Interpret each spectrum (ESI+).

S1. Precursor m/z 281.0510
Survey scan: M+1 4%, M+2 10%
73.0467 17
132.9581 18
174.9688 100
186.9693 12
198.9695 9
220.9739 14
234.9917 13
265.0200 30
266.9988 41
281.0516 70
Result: Likely siloxane background ion. RT 0.9 min. Energy setting: 32.

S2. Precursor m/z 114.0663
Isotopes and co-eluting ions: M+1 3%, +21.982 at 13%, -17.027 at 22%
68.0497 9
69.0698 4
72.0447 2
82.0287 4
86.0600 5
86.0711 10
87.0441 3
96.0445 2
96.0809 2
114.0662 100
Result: [M+H]+ of C4H7N3O; probably Creatinine, CN1CC(=O)NC1=N or a near isomer. RT 0.9 min. Energy setting: 32.

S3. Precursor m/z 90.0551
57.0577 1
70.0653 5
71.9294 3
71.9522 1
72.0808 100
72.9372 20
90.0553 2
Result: Ion formula C3H8NO2+; adduct and structure open. Some main peaks are unassigned, so the spectrum may be mixed. The spectrum may be mixed. RT 0.9 min. Energy setting: 32.

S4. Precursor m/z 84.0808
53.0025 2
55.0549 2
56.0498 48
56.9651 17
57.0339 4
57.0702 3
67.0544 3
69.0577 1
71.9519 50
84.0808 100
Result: Ion formula C5H10N+; adduct and structure open. A better scan would help confirm this. The spectrum may be mixed. RT 0.9 min. Energy setting: 32.

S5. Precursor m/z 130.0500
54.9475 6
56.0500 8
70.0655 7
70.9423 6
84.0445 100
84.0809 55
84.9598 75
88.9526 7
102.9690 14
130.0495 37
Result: Tentatively glutamic acid, NC(CCC(=O)O)C(=O)O or a related isomer (C5H9NO4, [M+H-H2O]+). The spectrum may be mixed. RT 0.9 min. Energy setting: 32.

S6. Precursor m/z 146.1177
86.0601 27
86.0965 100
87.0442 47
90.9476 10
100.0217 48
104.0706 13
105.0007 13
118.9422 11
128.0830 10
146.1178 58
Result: Ion formula C7H16NO2+; adduct and structure open. A better scan would help confirm this. The spectrum may be mixed. RT 0.9 min. Energy setting: 32.
Peak formulas, by exact mass: 86.0601 C4H8NO+ loss of C3H8O; 86.0965 C5H12N+ loss of C2H4O2; 87.0442 C4H7O2+ loss of C3H9N; 104.0706 C4H10NO2+ loss of C3H6; 146.1178 precursor

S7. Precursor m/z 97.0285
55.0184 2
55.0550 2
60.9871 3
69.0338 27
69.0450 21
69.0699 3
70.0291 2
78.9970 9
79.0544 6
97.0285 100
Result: Likely formula C5H4O2 ([M+H]+, ion C5H5O2+). The spectrum may be mixed. RT 0.9 min. Energy setting: 32.

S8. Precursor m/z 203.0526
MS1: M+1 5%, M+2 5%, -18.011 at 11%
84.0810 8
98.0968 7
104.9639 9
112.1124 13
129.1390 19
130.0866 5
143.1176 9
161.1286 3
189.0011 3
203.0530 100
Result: No confident match or formula. RT 0.9 min. Energy setting: 32.

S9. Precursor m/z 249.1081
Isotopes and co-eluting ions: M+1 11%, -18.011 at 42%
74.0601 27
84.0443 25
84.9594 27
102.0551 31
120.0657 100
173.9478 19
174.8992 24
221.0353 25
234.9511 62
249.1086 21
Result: Likely formula C9H16N2O6 ([M+H]+, ion C9H17N2O6+). RT 0.9 min. Energy setting: 32.

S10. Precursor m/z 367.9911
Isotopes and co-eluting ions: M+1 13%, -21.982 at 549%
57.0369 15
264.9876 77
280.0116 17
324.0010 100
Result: Reads as iron adduct ion (FeC9H14NO11+). A better scan would help confirm this. RT 0.9 min. Energy setting: 32.

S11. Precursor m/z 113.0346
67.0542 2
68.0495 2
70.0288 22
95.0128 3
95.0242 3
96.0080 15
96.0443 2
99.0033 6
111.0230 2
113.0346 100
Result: [M+H]+ of C4H4N2O2; best candidate, uncertain: Uracil, O=c1cc[nH]c(=O)[nH]1. The spectrum may be mixed. RT 0.9 min. Energy setting: 32.
Structure candidates for C4H4N2O2 [M+H]+, most likely first: 67% Uracil, O=c1cc[nH]c(=O)[nH]1; 33% none of these
Peak formulas, by exact mass: 70.0288 C3H4NO+ loss of HNCO; 95.0242 C4H3N2O+ loss of H2O; 96.0080 C4H2NO2+ loss of NH3; 113.0346 precursor

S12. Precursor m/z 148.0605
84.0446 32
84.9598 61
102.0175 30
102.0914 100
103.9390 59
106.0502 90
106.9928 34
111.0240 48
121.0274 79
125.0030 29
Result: Likely formula C5H9NO4 ([M+H]+, ion C5H10NO4+). The spectrum may be mixed. RT 0.9 min. Energy setting: 32.

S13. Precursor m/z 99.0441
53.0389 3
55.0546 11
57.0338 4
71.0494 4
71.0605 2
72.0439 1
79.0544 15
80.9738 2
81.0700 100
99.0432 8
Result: Likely formula C5H6O2 ([M+H]+, ion C5H7O2+). The spectrum may be mixed. RT 0.9 min. Energy setting: 32.

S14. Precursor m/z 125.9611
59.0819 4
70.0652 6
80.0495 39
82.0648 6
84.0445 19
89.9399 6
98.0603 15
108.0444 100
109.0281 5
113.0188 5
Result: Unknown. The spectrum may be mixed. RT 0.9 min. Energy setting: 32.

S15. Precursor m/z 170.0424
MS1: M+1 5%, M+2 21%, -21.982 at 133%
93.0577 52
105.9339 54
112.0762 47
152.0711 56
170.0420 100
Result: Ion formula C5H9NNaO4+; adduct and structure open. Another ion of the same compound would help confirm this. RT 0.9 min. Energy setting: 32.

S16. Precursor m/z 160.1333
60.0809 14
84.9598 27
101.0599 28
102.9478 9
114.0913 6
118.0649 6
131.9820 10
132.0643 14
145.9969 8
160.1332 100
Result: Ion formula probably C8H18NO2+. The spectrum may be mixed. RT 0.9 min. Energy setting: 32.

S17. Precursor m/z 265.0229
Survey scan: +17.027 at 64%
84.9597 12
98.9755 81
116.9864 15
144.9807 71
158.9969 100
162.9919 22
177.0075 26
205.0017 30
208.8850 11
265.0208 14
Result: Reads as calcium adduct ion (CaC7H13O8+). RT 0.9 min. Energy setting: 32.

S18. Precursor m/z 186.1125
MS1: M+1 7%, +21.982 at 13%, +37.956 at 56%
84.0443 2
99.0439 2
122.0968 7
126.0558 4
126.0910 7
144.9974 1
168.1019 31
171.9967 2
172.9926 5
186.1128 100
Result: Likely formula C9H15NO3 ([M+H]+, ion C9H16NO3+). RT 0.9 min. Energy setting: 32.
Structure candidates for C9H15NO3 [M+H]+, most likely first: 15% Ecgonine, CN1C2CCC1C(C(=O)O)C(O)C2; 7% CC1(O)CN2CCCC2C1C(=O)O; 3% Otonecine, CN1CC=C(CO)C(=O)C(O)CC1; 75% none of these
Peak formulas, by exact mass: 84.0443 C4H6NO+; 99.0439 C5H7O2+ loss of C4H9NO; 122.0968 C8H12N+ loss of CH2O2 + H2O; 126.0558 C6H8NO2+ loss of C3H8O; 126.0910 C7H12NO+ loss of C2H4O2; 168.1019 C9H14NO2+ loss of H2O; 186.1128 precursor

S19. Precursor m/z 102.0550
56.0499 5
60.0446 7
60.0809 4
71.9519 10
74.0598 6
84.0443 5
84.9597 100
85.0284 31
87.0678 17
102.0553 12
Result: Ion formula C4H8NO2+; adduct and structure open. May be an in-source fragment. Some main peaks are unassigned, so the spectrum may be mixed. The spectrum may be mixed. RT 0.9 min. Energy setting: 32.

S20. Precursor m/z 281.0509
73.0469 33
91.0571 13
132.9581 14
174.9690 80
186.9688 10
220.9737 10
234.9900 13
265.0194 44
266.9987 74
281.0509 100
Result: Likely siloxane background ion. A better scan would help confirm this. RT 1.0 min. Energy setting: 32.

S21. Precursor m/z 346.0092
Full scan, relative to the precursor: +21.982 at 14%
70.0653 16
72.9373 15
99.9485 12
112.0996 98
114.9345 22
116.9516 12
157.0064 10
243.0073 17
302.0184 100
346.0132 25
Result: Reads as iron adduct ion (FeC10H14N2O8+). RT 1.0 min. Energy setting: 32.

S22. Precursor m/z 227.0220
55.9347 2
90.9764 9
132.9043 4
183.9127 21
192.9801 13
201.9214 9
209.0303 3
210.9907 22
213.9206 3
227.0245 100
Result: Likely inorganic or metal-containing ion. RT 1.0 min. Energy setting: 32.

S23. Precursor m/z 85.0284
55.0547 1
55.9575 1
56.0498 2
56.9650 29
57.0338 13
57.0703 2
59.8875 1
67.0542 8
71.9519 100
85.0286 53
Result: Ion formula C4H5O2+; adduct and structure open. A better scan would help confirm this. The spectrum may be mixed. RT 1.0 min. Energy setting: 32.

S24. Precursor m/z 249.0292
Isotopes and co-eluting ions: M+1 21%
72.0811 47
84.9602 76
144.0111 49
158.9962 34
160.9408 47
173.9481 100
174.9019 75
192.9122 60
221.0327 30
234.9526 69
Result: Likely inorganic or metal-containing ion. RT 1.0 min. Energy setting: 32.

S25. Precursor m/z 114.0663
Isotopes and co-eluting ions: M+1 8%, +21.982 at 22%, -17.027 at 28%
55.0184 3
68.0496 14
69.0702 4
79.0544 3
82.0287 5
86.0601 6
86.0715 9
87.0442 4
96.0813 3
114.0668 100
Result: Ion formula C4H8N3O+; adduct and structure open. RT 1.0 min. Energy setting: 32.

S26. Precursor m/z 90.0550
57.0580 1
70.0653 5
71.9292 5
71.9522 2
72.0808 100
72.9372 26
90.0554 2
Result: Not annotated. The spectrum may be mixed. RT 1.0 min. Energy setting: 32.

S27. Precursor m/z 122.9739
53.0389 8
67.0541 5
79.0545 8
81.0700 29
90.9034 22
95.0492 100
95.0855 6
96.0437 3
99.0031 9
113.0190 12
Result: Unknown. The spectrum may be mixed. RT 1.0 min. Energy setting: 32.

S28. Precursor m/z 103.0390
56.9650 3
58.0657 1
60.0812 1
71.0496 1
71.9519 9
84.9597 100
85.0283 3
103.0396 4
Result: Likely formula C4H6O3 ([M+H]+, ion C4H7O3+). Some main peaks are unassigned, so the spectrum may be mixed. The spectrum may be mixed. RT 1.0 min. Energy setting: 32.

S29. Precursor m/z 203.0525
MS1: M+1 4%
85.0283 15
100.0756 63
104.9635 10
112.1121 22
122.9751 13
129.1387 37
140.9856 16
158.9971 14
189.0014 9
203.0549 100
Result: Not annotated. RT 1.0 min. Energy setting: 32.

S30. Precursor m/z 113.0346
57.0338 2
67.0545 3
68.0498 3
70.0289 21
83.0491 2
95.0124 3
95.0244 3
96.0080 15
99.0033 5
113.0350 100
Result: [M+H]+ of C4H4N2O2; best candidate, uncertain: Uracil, O=c1cc[nH]c(=O)[nH]1. The spectrum may be mixed. RT 1.0 min. Energy setting: 32.
Structure candidates for C4H4N2O2 [M+H]+, most likely first: 67% Uracil, O=c1cc[nH]c(=O)[nH]1; 33% none of these
Peak formulas, by exact mass: 57.0338 C3H5O+ loss of CN2O; 70.0289 C3H4NO+ loss of HNCO; 95.0244 C4H3N2O+ loss of H2O; 96.0080 C4H2NO2+ loss of NH3; 113.0350 precursor

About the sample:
Sample origin: Homo sapiens
Mass spectrometer: Thermo Q Exactive HF-X Orbitrap
Run type: standard
Material: NIST SRM 1950 blood plasma
Sample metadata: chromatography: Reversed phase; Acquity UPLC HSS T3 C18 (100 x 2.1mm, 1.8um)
Data set: Sperm Environmental Epigenetics and Development Study (SEEDS)
Accession: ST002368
